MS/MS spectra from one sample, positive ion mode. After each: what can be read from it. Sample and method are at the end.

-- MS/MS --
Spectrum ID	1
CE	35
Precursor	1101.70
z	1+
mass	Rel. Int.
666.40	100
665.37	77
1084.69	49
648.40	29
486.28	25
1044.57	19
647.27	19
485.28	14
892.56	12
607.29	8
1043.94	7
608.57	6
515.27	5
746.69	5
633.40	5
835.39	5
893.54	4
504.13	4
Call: Best ion formula, uncertain: C60H93N8O11+. Estimated probability 0.80. RT = 11.8 min.
Candidates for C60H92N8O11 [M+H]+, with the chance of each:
0.19 CCC(C)C1N=C(O)C2CCCN2C(=O)C(C(O)c2ccccc2)N(C)C(=O)C(Cc2ccccc2)N=C(O)C(C(C)C)N(C)C(=O)C(C(C)CC)OC(=O)C(C(C)C)N(C)C(=O)C(CC(C)C)N=C(O)C(C(C)C)N(C)C1=O
0.12 CCC(C)C1OC(=O)C(C(C)(C)O)N(C)C(=O)C(CC(C)C)NC(=O)C(C(C)C)N(C)C(=O)C(CC(C)C)NC(=O)C2CCCN2C(=O)C(Cc2ccccc2)N(C)C(=O)C(Cc2ccccc2)NC(=O)C(C(C)C)N(C)C1=O
0.09 Aureobasidin A, CCC(C)C1NC(=O)C2CCCN2C(=O)C(Cc2ccccc2)N(C)C(=O)C(Cc2ccccc2)NC(=O)C(C(C)C)N(C)C(=O)C(C(C)CC)OC(=O)C(C(C)(C)O)N(C)C(=O)C(CC(C)C)NC(=O)C(C(C)C)N(C)C1=O
0.03 CCC(C)C1NC(=O)C2CCCN2C(=O)C(Cc2ccccc2)N(C)C(=O)C(Cc2ccccc2)NC(=O)C(C(C)C)N(C)C(=O)C(C(C)CC)OC(=O)C(C(C)CO)N(C)C(=O)C(CC(C)C)NC(=O)C(C(C)C)N(C)C1=O
0.57 none of these

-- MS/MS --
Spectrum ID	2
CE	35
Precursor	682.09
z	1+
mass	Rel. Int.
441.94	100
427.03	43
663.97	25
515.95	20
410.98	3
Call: Reads as inorganic or metal-containing ion. Estimated probability 0.65. RT = 39.2 min

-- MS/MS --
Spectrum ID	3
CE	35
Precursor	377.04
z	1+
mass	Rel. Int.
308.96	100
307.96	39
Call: Reads as inorganic or metal-containing ion. Estimated probability 0.65. RT = 24.6 min

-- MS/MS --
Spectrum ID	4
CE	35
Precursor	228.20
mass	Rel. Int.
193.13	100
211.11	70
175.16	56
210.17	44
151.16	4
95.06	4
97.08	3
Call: Best ion formula, uncertain: C13H26NO2+. RT = 34.9 min

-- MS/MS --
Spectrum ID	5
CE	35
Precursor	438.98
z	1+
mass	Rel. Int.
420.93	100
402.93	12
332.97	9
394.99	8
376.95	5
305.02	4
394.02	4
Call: Reads as inorganic or metal-containing ion. A better scan would help confirm this. Estimated probability 0.78. RT = 10.6 min

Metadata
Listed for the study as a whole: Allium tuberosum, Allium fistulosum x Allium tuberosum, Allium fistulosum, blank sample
Instrument: LTQ-FT (Thermo Fisher Scientific)
This injection: tissue: leaf; organism: Allium tuberosum; cultivar: Kinumidori
Project: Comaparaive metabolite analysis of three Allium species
